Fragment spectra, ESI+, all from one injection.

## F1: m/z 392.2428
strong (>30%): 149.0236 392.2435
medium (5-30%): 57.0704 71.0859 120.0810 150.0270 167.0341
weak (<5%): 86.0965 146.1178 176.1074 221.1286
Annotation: Tentative composition C22H34NO5+. A better scan would help confirm this. Confidence 0.89. Eluted at 189 s.
Peak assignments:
m/z 392.2435 precursor
m/z 176.1074 C11H14NO+
m/z 167.0341 C8H7O4+
m/z 149.0236 C8H5O3+
m/z 120.0810 C8H10N+
m/z 86.0965 C5H12N+
m/z 71.0859 C5H11+
m/z 57.0704 C4H9+

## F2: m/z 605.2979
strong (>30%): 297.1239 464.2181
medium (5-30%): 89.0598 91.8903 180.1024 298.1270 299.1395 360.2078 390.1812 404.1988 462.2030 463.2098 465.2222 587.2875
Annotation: C33H41N4O7+; most likely C33H40N4O7 as [M+H]+. No structure assigned. Likely class: Tetrapyrroles and derivatives. Confidence 0.87. Eluted at 201 s.
Peak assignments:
m/z 587.2875 C33H39N4O6+ (H2O lost)
m/z 464.2181 C26H30N3O5+
m/z 463.2098 C26H29N3O5+•
m/z 462.2030 C26H28N3O5+
m/z 390.1812 C23H24N3O3+
m/z 360.2078 C23H26N3O+
m/z 299.1395 C17H19N2O3+
m/z 297.1239 C17H17N2O3+
m/z 180.1024 C10H14NO2+

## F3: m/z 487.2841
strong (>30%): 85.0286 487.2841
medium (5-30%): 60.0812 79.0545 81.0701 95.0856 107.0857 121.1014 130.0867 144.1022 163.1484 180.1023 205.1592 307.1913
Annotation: Ranked ion formulas (unconfirmed): C24H43N2O6S+ 0.60. If C24H43N2O6S+: assigned ions: 307.1913 C18H27O4+, 205.1592 C14H21O+, 180.1023 C10H14NO2+, 163.1484 C12H19+, 144.1022 C7H14NO2+, 130.0867 C6H12NO2+, 121.1014 C9H13+, 107.0857 C8H11+, 95.0856 C7H11+, 85.0286 C4H5O2+, 81.0701 C6H9+, 79.0545 C6H7+, 60.0812 C3H10N+. Eluted at 213 s.

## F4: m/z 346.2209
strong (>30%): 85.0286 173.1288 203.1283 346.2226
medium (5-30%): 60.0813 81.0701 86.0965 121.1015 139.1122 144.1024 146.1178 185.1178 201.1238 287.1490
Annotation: Tentatively the lipid CAR 10:1;O2 (C17H31NO6, [M+H]+). Confidence 0.66. Eluted at 174 s.
Peak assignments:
m/z 346.2226 precursor
m/z 287.1490 C14H23O6+ (C3H9N lost)
m/z 203.1283 C10H19O4+
m/z 185.1178 C10H17O3+
m/z 146.1178 C7H16NO2+
m/z 144.1024 C7H14NO2+
m/z 139.1122 C9H15O+
m/z 121.1015 C9H13+
m/z 86.0965 C5H12N+
m/z 85.0286 C4H5O2+
m/z 81.0701 C6H9+
m/z 60.0813 C3H10N+

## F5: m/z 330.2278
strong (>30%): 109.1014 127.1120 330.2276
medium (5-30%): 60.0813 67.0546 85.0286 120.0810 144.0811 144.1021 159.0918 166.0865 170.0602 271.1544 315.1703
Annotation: C17H32NO5+; most likely C17H31NO5 as [M+H]+. No structure assigned. Confidence 0.87. Eluted at 192 s.
Peak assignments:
m/z 330.2276 precursor
m/z 271.1544 C14H23O5+ (C3H9N lost)
m/z 166.0865 C9H12NO2+
m/z 144.1021 C7H14NO2+
m/z 144.0811 C10H10N+
m/z 127.1120 C8H15O+
m/z 120.0810 C8H10N+
m/z 109.1014 C8H13+
m/z 85.0286 C4H5O2+
m/z 67.0546 C5H7+
m/z 60.0813 C3H10N+

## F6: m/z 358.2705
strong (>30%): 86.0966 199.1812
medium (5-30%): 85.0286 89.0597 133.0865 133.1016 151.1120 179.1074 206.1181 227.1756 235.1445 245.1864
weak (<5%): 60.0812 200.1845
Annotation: C18H36N3O4+; most likely C18H35N3O4 as [M+H]+. No structure assigned. Confidence 0.93. Eluted at 178 s.
Peak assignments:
m/z 245.1864 C12H25N2O3+
m/z 227.1756 C12H23N2O2+
m/z 199.1812 C11H23N2O+
m/z 179.1074 C11H15O2+
m/z 151.1120 C10H15O+
m/z 133.1016 C10H13+
m/z 86.0966 C5H12N+
m/z 85.0286 C4H5O2+
m/z 60.0812 C3H10N+
Chance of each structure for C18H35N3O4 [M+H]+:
Leu-leu-leu, CC(C)CC(N)C(=O)NC(CC(C)C)C(=O)NC(CC(C)C)C(=O)O 15%
Ile-Ile-Ile, CCC(C)C(N)C(=O)NC(C(=O)NC(C(=O)O)C(C)CC)C(C)CC 4%
none of these 81%

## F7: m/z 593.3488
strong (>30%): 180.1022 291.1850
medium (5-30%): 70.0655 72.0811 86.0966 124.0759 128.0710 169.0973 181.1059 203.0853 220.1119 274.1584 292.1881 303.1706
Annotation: By mass alone: 169.0973 C8H13N2O2+, 128.0710 C6H10NO2+, 124.0759 C7H10NO+, 86.0966 C5H12N+, 72.0811 C4H10N+, 70.0655 C4H8N+. Eluted at 164 s.

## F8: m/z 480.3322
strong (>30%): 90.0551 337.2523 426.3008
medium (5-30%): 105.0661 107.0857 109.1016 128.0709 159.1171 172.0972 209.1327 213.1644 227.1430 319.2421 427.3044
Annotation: [M+H]+ of C27H45NO6; probably Ala-CA, CC(NC(=O)CCC(C)C1CCC2C3C(O)CC4CC(O)CCC4(C)C3CC(O)C12C)C(=O)O or a near isomer. Likely class: Steroids and steroid derivatives. Confidence 0.88. Eluted at 209 s.
Peak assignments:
m/z 426.3008 C27H40NO3+ (3 H2O lost)
m/z 337.2523 C24H33O+
m/z 319.2421 C24H31+
m/z 227.1430 C16H19O+
m/z 213.1644 C16H21+
m/z 209.1327 C16H17+
m/z 172.0972 C8H14NO3+
m/z 159.1171 C12H15+
m/z 128.0709 C6H10NO2+
m/z 109.1016 C8H13+
m/z 107.0857 C8H11+
m/z 90.0551 C3H8NO2+
Chance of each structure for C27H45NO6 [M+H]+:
Ala-CA, CC(NC(=O)CCC(C)C1CCC2C3C(O)CC4CC(O)CCC4(C)C3CC(O)C12C)C(=O)O 8%
CC(CCC(=O)NCCC(=O)O)C1CCC2C3C(O)CC4CC(O)CCC4(C)C3CC(O)C12C 3%
none of these 89%

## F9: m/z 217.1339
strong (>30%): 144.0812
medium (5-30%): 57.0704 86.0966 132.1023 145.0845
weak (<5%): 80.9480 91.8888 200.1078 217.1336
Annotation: Tentatively C3:0 Tryptamine, CCC(=O)NCCc1c[nH]c2ccccc12 or a related isomer (C13H16N2O, [M+H]+). Confidence 0.62. Eluted at 204 s.
Peak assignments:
m/z 217.1336 precursor
m/z 144.0812 C10H10N+ (C3H7NO lost)
m/z 86.0966 C5H12N+
m/z 57.0704 C4H9+
Chance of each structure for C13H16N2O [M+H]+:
C3:0 Tryptamine, CCC(=O)NCCc1c[nH]c2ccccc12 27%
none of these 73%

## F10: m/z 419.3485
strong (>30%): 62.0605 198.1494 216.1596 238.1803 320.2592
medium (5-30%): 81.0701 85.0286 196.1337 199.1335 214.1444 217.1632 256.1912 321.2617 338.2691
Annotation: By mass alone: 85.0286 C4H5O2+, 81.0701 C6H9+, 62.0605 C2H8NO+. Ranked ion formulas (unconfirmed): C22H47N2O5+ 0.11. Eluted at 207 s.

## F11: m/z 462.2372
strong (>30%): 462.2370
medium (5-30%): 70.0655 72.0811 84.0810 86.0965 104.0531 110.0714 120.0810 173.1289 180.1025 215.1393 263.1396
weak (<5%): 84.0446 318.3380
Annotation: C25H33N3NaO4+; most likely C25H33N3O4 as [M+Na]+. No structure assigned. This ion alone may not settle the call. Confidence 0.85. Eluted at 161 s.
Peak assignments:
m/z 462.2370 precursor
m/z 263.1396 C14H19N2O3+
m/z 215.1393 C10H19N2O3+
m/z 180.1025 C10H14NO2+
m/z 173.1289 C8H17N2O2+
m/z 120.0810 C8H10N+
m/z 110.0714 C5H8N3+
m/z 86.0965 C5H12N+
m/z 84.0810 C5H10N+
m/z 84.0446 C4H6NO+
m/z 72.0811 C4H10N+
m/z 70.0655 C4H8N+

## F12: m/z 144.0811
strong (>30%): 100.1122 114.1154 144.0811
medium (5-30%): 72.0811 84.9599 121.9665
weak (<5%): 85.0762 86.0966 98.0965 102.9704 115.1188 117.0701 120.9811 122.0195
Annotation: Tentative composition C10H10N+. Possibly formed in the source. Eluted at 185 s.

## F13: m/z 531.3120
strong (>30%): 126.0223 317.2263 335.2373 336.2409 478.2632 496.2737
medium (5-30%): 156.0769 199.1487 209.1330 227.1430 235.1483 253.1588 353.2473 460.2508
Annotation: Tentative composition C26H47N2O7S+. Likely class: Steroids and steroid derivatives. Confidence 0.67. Eluted at 206 s.
Peak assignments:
m/z 496.2737 C26H42NO6S+ (H2O + NH3 lost)
m/z 478.2632 C26H40NO5S+ (2 H2O + NH3 lost)
m/z 460.2508 C26H38NO4S+ (H9NO3 lost)
m/z 227.1430 C16H19O+
m/z 199.1487 C15H19+
m/z 126.0223 C2H8NO3S+
Chance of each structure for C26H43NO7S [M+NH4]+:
CC(CCC(=O)NCCS(=O)(=O)O)C1CCC2C3C(=O)C(O)C4CC(O)CCC4(C)C3CCC12C (in silico) 14%
none of these 86%

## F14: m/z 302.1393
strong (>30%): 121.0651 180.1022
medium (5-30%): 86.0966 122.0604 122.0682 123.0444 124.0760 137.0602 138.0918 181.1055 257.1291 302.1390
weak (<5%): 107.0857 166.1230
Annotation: Tentatively Dihydro-N-Caffeoyltyramine, O=C(CCc1ccc(O)c(O)c1)NCCc1ccc(O)cc1 (C17H19NO4, [M+H]+). Confidence 0.66. Eluted at 170 s.
Peak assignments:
m/z 302.1390 precursor
m/z 180.1022 C10H14NO2+
m/z 166.1230 C10H16NO+
m/z 138.0918 C8H12NO+
m/z 137.0602 C8H9O2+
m/z 124.0760 C7H10NO+
m/z 123.0444 C7H7O2+
m/z 122.0604 C7H8NO+
m/z 121.0651 C8H9O+
m/z 86.0966 C5H12N+
Chance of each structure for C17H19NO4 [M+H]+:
Dihydro-N-Caffeoyltyramine, O=C(CCc1ccc(O)c(O)c1)NCCc1ccc(O)cc1 66%
O=CN1CCC2=C(CCC(=O)C2)C1Cc1ccc(O)c(O)c1 12%
none of these 22%

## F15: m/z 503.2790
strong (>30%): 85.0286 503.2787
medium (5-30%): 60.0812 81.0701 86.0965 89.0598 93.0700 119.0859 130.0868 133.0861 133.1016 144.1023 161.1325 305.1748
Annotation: By mass alone: 161.1325 C12H17+, 144.1023 C7H14NO2+, 133.1016 C10H13+, 133.0861 C6H13O3+, 130.0868 C6H12NO2+, 119.0859 C9H11+, 93.0700 C7H9+, 89.0598 C4H9O2+, 86.0965 C5H12N+, 85.0286 C4H5O2+, 81.0701 C6H9+, 60.0812 C3H10N+. Commonly read as 85.0286 (the acylcarnitine marker), though other structures fit. Ranked ion formulas (unconfirmed): C24H43N2O7S+ 0.32. Eluted at 187 s.

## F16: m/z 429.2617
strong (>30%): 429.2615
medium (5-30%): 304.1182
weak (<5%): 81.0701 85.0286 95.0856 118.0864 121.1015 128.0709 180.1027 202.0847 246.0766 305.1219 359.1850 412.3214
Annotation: By mass alone: 128.0709 C6H10NO2+, 121.1015 C9H13+, 118.0864 C5H12NO2+, 95.0856 C7H11+, 85.0286 C4H5O2+, 81.0701 C6H9+. Eluted at 212 s.

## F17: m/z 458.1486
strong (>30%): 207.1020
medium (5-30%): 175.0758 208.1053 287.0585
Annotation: C20H28NO9S+; most likely C20H24O9S as [M+NH4]+. No structure assigned. Confidence 0.81. Eluted at 215 s.
Peak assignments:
m/z 287.0585 C12H15O6S+
m/z 207.1020 C12H15O3+
m/z 175.0758 C11H11O2+

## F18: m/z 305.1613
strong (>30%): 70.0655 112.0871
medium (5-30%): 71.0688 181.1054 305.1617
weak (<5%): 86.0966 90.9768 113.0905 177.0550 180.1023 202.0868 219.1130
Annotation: Tentative composition C15H21N4O3+. Confidence 0.54. Eluted at 156 s.
Peak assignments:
m/z 305.1617 precursor
m/z 112.0871 C5H10N3+
m/z 70.0655 C4H8N+
Chance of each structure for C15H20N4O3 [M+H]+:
COc1cc(C=CC(=O)NC2CCCN2C(=N)N)ccc1O (in silico) 13%
none of these 87%

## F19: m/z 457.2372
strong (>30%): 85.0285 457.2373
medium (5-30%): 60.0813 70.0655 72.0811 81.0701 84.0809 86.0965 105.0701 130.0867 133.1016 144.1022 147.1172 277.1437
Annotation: Tentative composition C22H37N2O6S+. Confidence 0.58. Eluted at 170 s.
Peak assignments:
m/z 457.2373 precursor
m/z 277.1437 C16H21O4+
m/z 147.1172 C11H15+
m/z 144.1022 C7H14NO2+
m/z 133.1016 C10H13+
m/z 130.0867 C6H12NO2+
m/z 105.0701 C8H9+
m/z 86.0965 C5H12N+
m/z 85.0285 C4H5O2+
m/z 84.0809 C5H10N+
m/z 81.0701 C6H9+
m/z 72.0811 C4H10N+
m/z 70.0655 C4H8N+
m/z 60.0813 C3H10N+

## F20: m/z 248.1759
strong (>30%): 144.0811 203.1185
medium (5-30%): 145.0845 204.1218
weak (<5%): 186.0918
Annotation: Tentatively tryptamine-C4:0, CCCC(=O)NCCc1c[nH]c2ccccc12 or a related isomer (C14H18N2O, [M+NH4]+). Likely class: Indoles and derivatives. Confidence 0.66. Eluted at 187 s.
Peak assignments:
m/z 203.1185 C12H15N2O+ (C2H7N lost)
m/z 144.0811 C10H10N+
Chance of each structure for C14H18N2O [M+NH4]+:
tryptamine-C4:0, CCCC(=O)NCCc1c[nH]c2ccccc12 19%
none of these 81%

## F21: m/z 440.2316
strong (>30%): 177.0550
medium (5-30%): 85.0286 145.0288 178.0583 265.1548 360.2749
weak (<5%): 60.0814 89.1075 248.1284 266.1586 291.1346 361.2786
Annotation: C19H38NO8S+; most likely C19H37NO8S as [M+H]+. No structure assigned. Likely class: Fatty Acyls. A better scan would help confirm this. Confidence 0.81. Eluted at 203 s.
Peak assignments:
m/z 360.2749 C19H38NO5+ (SO3 lost)
m/z 177.0550 C10H9O3+
m/z 145.0288 C9H5O2+
m/z 85.0286 C4H5O2+
Chance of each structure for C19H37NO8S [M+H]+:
C[N+](C)(C)CC(CC(=O)[O-])OC(=O)CCCCCCCCCCCOS(=O)(=O)O (in silico) 10%
CC(CCCCCCCCCC(=O)OC(CC(=O)[O-])C[N+](C)(C)C)OS(=O)(=O)O (in silico) 4%
none of these 86%

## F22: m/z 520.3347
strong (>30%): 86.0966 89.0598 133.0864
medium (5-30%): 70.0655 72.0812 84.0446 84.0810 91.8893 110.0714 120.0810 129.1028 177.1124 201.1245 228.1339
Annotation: Tentative composition C22H50NO12+. Confidence 0.81. Eluted at 161 s.
Peak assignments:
m/z 177.1124 C8H17O4+
m/z 133.0864 C6H13O3+
m/z 89.0598 C4H9O2+

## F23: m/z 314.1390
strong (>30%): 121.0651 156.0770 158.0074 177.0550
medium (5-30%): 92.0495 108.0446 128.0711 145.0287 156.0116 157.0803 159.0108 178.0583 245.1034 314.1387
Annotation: Tentatively feruloyltyramine, COc1cc(C=CC(=O)NCCc2ccc(O)cc2)ccc1O (C18H19NO4, [M+H]+). Confidence 0.58. Eluted at 202 s.
Peak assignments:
m/z 314.1387 precursor
m/z 177.0550 C10H9O3+
m/z 145.0287 C9H5O2+
m/z 128.0711 C6H10NO2+
m/z 121.0651 C8H9O+
m/z 108.0446 C6H6NO+
m/z 92.0495 C6H6N+
Chance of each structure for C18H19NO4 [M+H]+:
feruloyltyramine, COc1cc(C=CC(=O)NCCc2ccc(O)cc2)ccc1O 58%
COc1ccc(C=CC(=O)NCCc2ccc(O)cc2)cc1O 3%
none of these 39%

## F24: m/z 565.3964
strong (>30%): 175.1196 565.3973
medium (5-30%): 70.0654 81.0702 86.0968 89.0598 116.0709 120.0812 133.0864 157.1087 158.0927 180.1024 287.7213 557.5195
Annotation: Tentative composition C30H53N4O6+. Confidence 0.56. Eluted at 189 s.
Peak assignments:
m/z 565.3973 precursor
m/z 180.1024 C10H14NO2+
m/z 175.1196 C6H15N4O2+
m/z 158.0927 C6H12N3O2+
m/z 157.1087 C6H13N4O+
m/z 120.0812 C8H10N+
m/z 116.0709 C5H10NO2+
m/z 86.0968 C5H12N+
m/z 81.0702 C6H9+
m/z 70.0654 C4H8N+

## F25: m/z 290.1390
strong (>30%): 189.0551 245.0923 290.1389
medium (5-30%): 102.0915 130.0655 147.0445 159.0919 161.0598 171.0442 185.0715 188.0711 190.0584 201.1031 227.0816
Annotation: Tentatively O=C(C=CC=Cc1ccc(O)c(O)c1)N1CCC(O)CC1 (C16H19NO4, [M+H]+). Confidence 0.64. Eluted at 167 s.
Peak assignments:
m/z 290.1389 precursor
m/z 189.0551 C11H9O3+
m/z 188.0711 C11H10NO2+
m/z 171.0442 C11H7O2+
m/z 161.0598 C10H9O2+
m/z 147.0445 C9H7O2+
m/z 130.0655 C9H8N+
m/z 102.0915 C5H12NO+
Chance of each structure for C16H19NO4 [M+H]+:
O=C(C=CC=Cc1ccc(O)c(O)c1)N1CCC(O)CC1 64%
none of these 36%

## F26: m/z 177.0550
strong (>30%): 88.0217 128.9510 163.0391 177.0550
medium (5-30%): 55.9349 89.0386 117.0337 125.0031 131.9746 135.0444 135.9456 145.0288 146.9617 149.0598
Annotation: Tentatively IsoFerulic acid, COc1ccc(C=CC(=O)O)cc1O (C10H10O4, [M+H-H2O]+). Eluted at 158 s.

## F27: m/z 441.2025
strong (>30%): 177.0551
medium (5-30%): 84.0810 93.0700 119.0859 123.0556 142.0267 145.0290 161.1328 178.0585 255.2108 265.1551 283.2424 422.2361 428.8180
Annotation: Tentatively Diferuloyl putrescine, COc1cc(C=CC(=O)NCCCCNC(=O)C=Cc2ccc(O)c(OC)c2)ccc1O (C24H28N2O6, [M+H]+). Likely class: Cinnamic acids and derivatives. Confidence 0.55. Eluted at 205 s.
Peak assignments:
m/z 265.1551 C14H21N2O3+
m/z 177.0551 C10H9O3+
m/z 161.1328 C12H17+
m/z 145.0290 C9H5O2+
m/z 142.0267 C6H6O4+•
m/z 123.0556 C6H7N2O+
m/z 119.0859 C9H11+
m/z 93.0700 C7H9+
m/z 84.0810 C5H10N+
Chance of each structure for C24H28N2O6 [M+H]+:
Diferuloyl putrescine, COc1cc(C=CC(=O)NCCCCNC(=O)C=Cc2ccc(O)c(OC)c2)ccc1O 55%
COc1cc(C=CC(=O)NCCC(O)CCNC(=O)C=Cc2ccc(O)cc2)ccc1O 14%
COc1cc(C=CC(=O)N(CCCCN)C(=O)C=Cc2ccc(O)c(OC)c2)ccc1O 9%
none of these 22%

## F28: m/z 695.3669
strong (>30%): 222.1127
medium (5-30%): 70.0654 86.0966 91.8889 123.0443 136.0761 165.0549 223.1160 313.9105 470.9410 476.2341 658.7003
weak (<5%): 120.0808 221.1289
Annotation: Tentatively NCCCN(CCCCN(CCCNC(=O)CCc1ccc(O)c(O)c1)C(=O)CCc1ccc(O)c(O)c1)C(=O)CCc1ccc(O)c(O)c1 or a related isomer (C37H50N4O9, [M+H]+). Confidence 0.52. Eluted at 163 s.
Peak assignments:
m/z 222.1127 C12H16NO3+
m/z 221.1289 C12H17N2O2+
m/z 165.0549 C9H9O3+
m/z 136.0761 C8H10NO+
m/z 123.0443 C7H7O2+
m/z 120.0808 C8H10N+
m/z 86.0966 C5H12N+
m/z 70.0654 C4H8N+
Chance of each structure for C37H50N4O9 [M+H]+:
NCCCN(CCCCN(CCCNC(=O)CCc1ccc(O)c(O)c1)C(=O)CCc1ccc(O)c(O)c1)C(=O)CCc1ccc(O)c(O)c1 21%
O=C(CCc1ccc(O)c(O)c1)NCCCNCCCCN(CCCNC(=O)CCc1ccc(O)c(O)c1)C(=O)CCc1ccc(O)c(O)c1 (in silico) 12%
NCCCNCCCCNCCC(C(=O)CCc1ccc(O)c(O)c1)N(C(=O)CCc1ccc(O)c(O)c1)C(=O)CCc1ccc(O)c(O)c1 4%
none of these 63%

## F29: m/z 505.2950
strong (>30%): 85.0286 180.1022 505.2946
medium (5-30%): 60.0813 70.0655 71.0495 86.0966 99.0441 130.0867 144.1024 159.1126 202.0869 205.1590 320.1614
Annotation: By mass alone: 144.1024 C7H14NO2+, 130.0867 C6H12NO2+, 99.0441 C5H7O2+, 86.0966 C5H12N+, 85.0286 C4H5O2+, 71.0495 C4H7O+, 70.0655 C4H8N+, 60.0813 C3H10N+. Commonly read as 86.0966 (leucine or isoleucine immonium), 85.0286 (the acylcarnitine marker), 70.0655 (proline immonium), though other structures fit. Eluted at 179 s.

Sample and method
Sample origin: Homo sapiens
Instrument: Q Exactive
Preparation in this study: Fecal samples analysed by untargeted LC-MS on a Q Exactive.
Material: feces
Clinical group: inflammatory bowel disease
Project: IBD Stool Samples Metabolomics
Keywords: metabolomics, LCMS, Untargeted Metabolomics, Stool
